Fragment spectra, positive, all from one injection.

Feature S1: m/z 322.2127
s (33-100%): 74.097 [C4H12N+]. m (8-33%): 57.071 [C4H9+], 220.158 [C13H20N2O+•], 220.182 [C13H22N3+]. w (0-8%): 138.092 [C8H12NO+], 190.087 [C11H12NO2+], 204.101, 249.123 [C13H17N2O3+], 304.101.
Result: Tentative composition C17H28N3O3+. Confidence 0.68. Elutes at 5.8 min.
Chance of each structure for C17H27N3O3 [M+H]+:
- 0.12 CCN(CC)C(=O)CC1CCNCC1Cc1cc(C(C)=O)on1
- 0.88 other

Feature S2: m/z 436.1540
s (33-100%): 227.118 [C14H15N2O+], 255.114 [C15H15N2O2+], 269.128, 287.139 [C16H19N2O3+], 297.123, 315.134 [C17H19N2O4+]. m (8-33%): 221.933, 221.955, 243.080, 253.133 [C16H17N2O+]. w (0-8%): 73.103, 74.097 [C4H12N+], 95.042, 134.060 [C8H8NO+], 152.024, 157.019, 238.812.
Result: Tentative composition C20H26N3O6S+. Confidence 0.66. Elutes at 5.8 min.

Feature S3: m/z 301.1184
s (33-100%): 226.074 [C13H10N2O2+•], 241.097 [C14H13N2O2+], 255.113 [C15H15N2O2+], 283.107. m (8-33%): 213.102 [C13H13N2O+], 218.203, 227.117, 229.096, 240.089 [C14H12N2O2+•], 301.118 [precursor]. w (0-8%): 51.082, 55.018 [C3H3O+], 62.086, 100.870, 120.093, 186.931, 209.107 [C14H13N2+], 238.086 [C15H12NO2+].
Result: C16H17N2O4+; most likely C16H16N2O4 as [M+H]+. No structure assigned. Confidence 0.90. Elutes at 5.8 min.
Chance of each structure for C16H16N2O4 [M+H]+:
- 0.13 C=CC1=C(C)C(=CC2=NC(=O)C(CCC(=O)O)=C2C)NC1=O
- 0.87 other

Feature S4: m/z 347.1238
s (33-100%): 311.103 [C17H15N2O4+], 329.113 [C17H17N2O5+], 347.124 [precursor]. m (8-33%): 218.806, 255.076, 269.092, 283.108 [C16H15N2O3+], 293.091 [C14H15NO6+•]. w (0-8%): 55.019, 178.049, 218.853, 227.082, 231.077, 255.112, 257.090, 265.096, 273.087 [C14H13N2O4+], 287.102, 301.118, 323.178, 329.158.
Result: C17H19N2O6+; most likely C17H18N2O6 as [M+H]+. No structure assigned. Confidence 0.89. Elutes at 5.9 min.
Chance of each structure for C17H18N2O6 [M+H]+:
- 0.21 O=Cc1cc(CCC(=O)O)c(Cc2[nH]c(C=O)cc2CCC(=O)O)[nH]1
- 0.79 other

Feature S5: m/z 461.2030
s (33-100%): 461.203 [precursor]. m (8-33%): 326.137, 363.191 [C19H27N2O5+], 401.170, 443.192, 444.176. w (0-8%): 69.034 [C4H5O+], 81.034 [C5H5O+], 229.134 [C14H17N2O+], 243.150 [C15H19N2O+], 256.144 [C15H18N3O+], 259.144 [C15H19N2O2+], 268.146 [C16H18N3O+], 281.153, 284.140 [C16H18N3O2+], 310.119 [C17H16N3O3+], 311.114, 327.144 [C16H23O7+], 339.146 [C18H19N4O3+], 375.192 [C20H27N2O5+], 400.187 [C21H26N3O5+], 418.199 [C21H28N3O6+].
Result: C22H29N4O7+; most likely C22H28N4O7 as [M+H]+. No structure assigned. Confidence 0.85. Elutes at 6.0 min.

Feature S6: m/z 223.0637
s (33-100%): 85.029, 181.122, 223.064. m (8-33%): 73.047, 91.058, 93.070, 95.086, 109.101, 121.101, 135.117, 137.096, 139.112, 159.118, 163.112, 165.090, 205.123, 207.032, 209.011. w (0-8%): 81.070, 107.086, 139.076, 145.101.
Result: Low-mass fragments fit 107.086 C8H11+, 95.086 C7H11+, 93.070 C7H9+, 85.029 C4H5O2+, 81.070 C6H9+. Formula: undetermined. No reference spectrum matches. Elutes at 6.0 min.

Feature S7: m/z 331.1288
s (33-100%): 313.118, 331.129 [precursor]. m (8-33%): 162.055 [C9H8NO2+], 189.066 [C10H9N2O2+], 215.081 [C12H11N2O2+], 229.097 [C13H13N2O2+], 243.113 [C14H15N2O2+], 257.092 [C14H13N2O3+], 257.128, 267.113 [C16H15N2O2+], 271.108 [C15H15N2O3+], 275.139, 285.123 [C16H17N2O3+], 295.107, 303.134. w (0-8%): 164.070 [C9H10NO2+], 168.065 [C8H10NO3+], 201.102 [C12H13N2O+], 203.081 [C11H11N2O2+], 215.118 [C13H15N2O+], 229.133 [C14H17N2O+], 239.118 [C15H15N2O+].
Result: The ion is C17H19N2O5+. Confidence 0.99. Elutes at 6.1 min.

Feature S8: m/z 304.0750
s (33-100%): 133.040 [C7H5N2O+], 286.064 [C14H12N3O2S+]. m (8-33%): 136.076 [C8H10NO+], 169.007 [C6H5N2O2S+], 216.102 [C13H14NO2+], 258.113. w (0-8%): 62.024, 67.042, 106.065 [C7H8N+], 111.056, 125.017, 134.061 [C8H8NO+], 150.996, 166.032 [C8H8NOS+], 224.226, 230.117, 233.269, 243.117, 244.095, 253.084, 257.198, 258.068.
Result: Tentative composition C14H14N3O3S+. Confidence 0.61. Elutes at 6.1 min.

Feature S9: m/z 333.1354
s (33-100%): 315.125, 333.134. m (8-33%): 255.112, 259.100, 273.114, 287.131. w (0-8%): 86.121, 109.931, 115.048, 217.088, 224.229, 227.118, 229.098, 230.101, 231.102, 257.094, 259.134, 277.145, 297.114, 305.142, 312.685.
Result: Tentative composition C17H19N2O5+. The selected precursor is its M+2 isotope peak. Elutes at 6.1 min.

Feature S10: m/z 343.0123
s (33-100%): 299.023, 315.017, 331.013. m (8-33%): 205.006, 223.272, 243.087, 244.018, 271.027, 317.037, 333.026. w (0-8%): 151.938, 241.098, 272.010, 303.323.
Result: Neutral losses: CO to 315.017, CO2 to 299.023. Formula: undetermined. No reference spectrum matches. Elutes at 6.2 min.

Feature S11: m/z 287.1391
s (33-100%): 183.104 [C13H13N+•], 198.128 [C14H16N+], 226.123 [C15H16NO+]. m (8-33%): 168.081 [C12H10N+], 252.101, 269.128 [C16H17N2O2+], 270.111, 287.139 [precursor]. w (0-8%): 71.052, 142.839, 157.101 [C12H13+], 226.099, 241.132, 242.115, 246.876, 263.906, 273.029.
Result: C16H19N2O3+; most likely C16H18N2O3 as [M+H]+. No structure assigned. Confidence 0.88. Elutes at 6.3 min.

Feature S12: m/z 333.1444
s (33-100%): 273.123 [C15H17N2O3+]. m (8-33%): 166.086 [C9H12NO2+], 200.095 [C12H12N2O+•], 227.118 [C14H15N2O+], 245.128, 255.111 [C12H17NO5+•], 269.126, 287.138, 303.334, 315.133, 333.146 [precursor]. w (0-8%): 62.017, 67.055 [C5H7+], 67.922, 121.101 [C9H13+], 171.093, 199.124 [C13H15N2+], 210.090, 264.031, 296.330, 305.150 [C16H21N2O4+].
Result: C17H21N2O5+; most likely C17H20N2O5 as [M+H]+. No structure assigned. Confidence 0.73. Elutes at 6.5 min.
Chance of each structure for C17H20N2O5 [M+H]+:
- 0.12 CC1=C(CCC(=O)O)C(=O)NC1=Cc1[nH]cc(CCC(=O)O)c1C (in silico)
- 0.07 CCC1=C(C)C(=O)NC1=Cc1[nH]c(C(=O)O)c(CCC(=O)O)c1C
- 0.06 CC1=C(CCC(=O)O)C(=Cc2[nH]cc(C)c2CCC(=O)O)NC1=O (in silico)
- 0.05 CC1=C(CCC(=O)O)C(C=C2NCC(C=O)=C2CCC(=O)O)=NC1
- 0.70 other

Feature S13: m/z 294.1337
s (33-100%): 138.091 [C8H12NO+], 139.039 [C7H7O3+], 230.118 [C14H16NO2+], 276.123 [C15H18NO4+]. m (8-33%): 83.050 [C5H7O+], 111.045 [C6H7O2+], 164.071 [C9H10NO2+], 190.087 [C11H12NO2+], 218.118 [C13H16NO2+], 246.111, 248.129 [C14H18NO3+]. w (0-8%): 67.055 [C5H7+], 75.097, 101.006, 122.061 [C7H8NO+], 202.123 [C13H16NO+], 234.037, 258.112.
Result: C15H20NO5+; most likely C15H19NO5 as [M+H]+. No structure assigned. Confidence 0.78. Elutes at 6.6 min.

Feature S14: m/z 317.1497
s (33-100%): 229.134 [C14H17N2O+], 289.153. m (8-33%): 108.081 [C7H10N+], 134.061 [C8H8NO+], 136.076 [C8H10NO+], 148.075 [C9H10NO+], 152.071 [C8H10NO2+], 166.086 [C9H12NO2+], 224.225, 226.124 [C15H16NO+], 257.129 [C15H17N2O2+], 271.143, 289.122. w (0-8%): 243.111, 246.079, 299.103.
Result: C17H21N2O4+; most likely C17H20N2O4 as [M+H]+. No structure assigned. Confidence 0.84. Elutes at 6.6 min.

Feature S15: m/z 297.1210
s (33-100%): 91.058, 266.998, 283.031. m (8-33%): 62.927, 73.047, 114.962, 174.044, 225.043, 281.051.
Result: The ion is C15H18N2NaO3+. This ion alone may not settle the call. Much of the strong signal is not assigned to this ion. Elutes at 6.8 min.

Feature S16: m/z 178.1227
s (33-100%): 105.070 [C8H9+ (*CCc1ccccc1)], 122.097 [C8H12N+ (*NCCc1ccccc1)]. m (8-33%): 88.022, 178.122 [precursor]. w (0-8%): 57.034, 88.016, 172.992.
Result: [M+H]+ of C11H15NO, probably N-Phenethylpropionamide, CCC(=O)NCCc1ccccc1. Likely class: Benzene and substituted derivatives. Confidence 0.76. Elutes at 6.9 min.
Chance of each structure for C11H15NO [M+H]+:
- 0.76 N-Phenethylpropionamide, CCC(=O)NCCc1ccccc1
- 0.24 other

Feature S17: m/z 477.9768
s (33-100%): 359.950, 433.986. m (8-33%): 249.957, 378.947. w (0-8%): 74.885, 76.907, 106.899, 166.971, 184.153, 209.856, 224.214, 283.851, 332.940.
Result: Likely inorganic or metal-containing ion. Confidence 0.65. Elutes at 6.9 min.

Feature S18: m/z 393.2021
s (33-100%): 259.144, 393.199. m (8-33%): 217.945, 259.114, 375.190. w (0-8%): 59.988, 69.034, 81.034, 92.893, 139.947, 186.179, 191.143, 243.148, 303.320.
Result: Low-mass fragments fit 81.034 C5H5O+, 69.034 C4H5O+. Formula: undetermined. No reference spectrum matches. Elutes at 6.9 min.

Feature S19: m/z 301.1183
s (33-100%): 255.113 [C15H15N2O2+]. m (8-33%): 224.070 [C14H10NO2+], 226.073, 227.118 [C14H15N2O+], 240.089, 241.097 [C14H13N2O2+], 273.124 [C15H17N2O3+], 283.108 [C16H15N2O3+], 301.118 [precursor]. w (0-8%): 199.122, 210.091 [C14H12NO+], 213.103 [C13H13N2O+], 227.081, 238.087, 259.117, 268.085.
Result: C16H17N2O4+; most likely C16H16N2O4 as [M+H]+. No structure assigned. Confidence 0.82. Elutes at 7.0 min.
Chance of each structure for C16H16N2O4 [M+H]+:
- 0.05 C=CC1=C(C)C(=CC2=C(C)C(=CCC(=O)O)C(=O)N2)NC1=O (in silico)
- 0.05 C=CC1=C(C)C(=O)NC1=CC1=C(C)C(=CCC(=O)O)C(=O)N1 (in silico)
- 0.90 other

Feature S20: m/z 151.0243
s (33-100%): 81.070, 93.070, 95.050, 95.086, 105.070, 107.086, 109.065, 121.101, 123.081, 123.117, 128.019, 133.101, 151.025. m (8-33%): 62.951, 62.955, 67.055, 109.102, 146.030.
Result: Tentative composition C4H7O6+. Possibly formed in the source. Much of the strong signal is not assigned to this ion. Elutes at 7.0 min.

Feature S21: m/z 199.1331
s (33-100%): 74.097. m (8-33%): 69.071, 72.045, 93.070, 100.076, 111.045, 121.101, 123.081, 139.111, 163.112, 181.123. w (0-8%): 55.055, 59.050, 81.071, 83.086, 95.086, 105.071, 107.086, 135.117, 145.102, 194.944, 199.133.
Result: C11H19O3+; most likely C11H18O3 as [M+H]+. No structure assigned. Much of the strong signal is not assigned to this ion. Elutes at 7.0 min.

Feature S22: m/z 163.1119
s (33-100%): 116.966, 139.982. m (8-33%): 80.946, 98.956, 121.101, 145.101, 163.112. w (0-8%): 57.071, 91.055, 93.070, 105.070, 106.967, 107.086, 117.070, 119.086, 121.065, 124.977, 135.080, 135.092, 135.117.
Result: Tentative composition C11H15O+. Much of the strong signal is not assigned to this ion. Elutes at 7.1 min.

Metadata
Organism or sample type: Stanieria cyanosphaera SAG 33.87
MS platform: Q Exactive HF
Sample metadata: method: C18 reverse phase, positive ESI, Q Exactive HF; extract: solid-phase extraction of supernatant; material: culture supernatant (SPE)
Project: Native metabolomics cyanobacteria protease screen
